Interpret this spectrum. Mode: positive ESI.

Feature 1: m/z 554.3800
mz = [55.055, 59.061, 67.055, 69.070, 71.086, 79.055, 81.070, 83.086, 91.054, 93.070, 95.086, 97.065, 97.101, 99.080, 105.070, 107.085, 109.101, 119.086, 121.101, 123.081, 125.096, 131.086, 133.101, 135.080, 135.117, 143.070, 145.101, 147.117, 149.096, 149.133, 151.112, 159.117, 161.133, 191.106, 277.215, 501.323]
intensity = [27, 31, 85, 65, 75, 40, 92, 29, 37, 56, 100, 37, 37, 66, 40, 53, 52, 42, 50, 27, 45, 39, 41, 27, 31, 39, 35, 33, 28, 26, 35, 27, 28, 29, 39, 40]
Fragments with one fitting formula: 161.133 C12H17+, 159.117 C12H15+, 149.133 C11H17+, 147.117 C11H15+, 145.101 C11H13+, 135.117 C10H15+, 131.086 C10H11+, 119.086 C9H11+, 109.101 C8H13+, 107.085 C8H11+, 105.070 C8H9+, 97.101 C7H13+, 95.086 C7H11+, 93.070 C7H9+, 91.054 C7H7+, 83.086 C6H11+, 81.070 C6H9+, 79.055 C6H7+, 71.086 C5H11+, 69.070 C5H9+, 67.055 C5H7+, 59.061 C2H7N2+, 55.055 C4H7+. Commonly read as 91.054 (benzyl or tropylium), though other structures fit. Candidate ion formulas, none certain: C27H57NO8P+ 0.21; C29H52N3O7+ 0.13. Retention 5.1 min.

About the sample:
Sample origin: Mus musculus
Mass spectrometer: Q Exactive
Preparation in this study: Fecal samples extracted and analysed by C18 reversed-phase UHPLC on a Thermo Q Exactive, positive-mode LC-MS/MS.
Material: feces
Method: C18 RP UHPLC, Q Exactive, positive mode
Latitude and longitude as deposited: 42.06 N, 87.67 W
Medium: regular chow diet
Treatment: control (no sleep disruption)
Strain: C57BL/6N
Time: before sleep disruption
Study: ONR MouseStudy
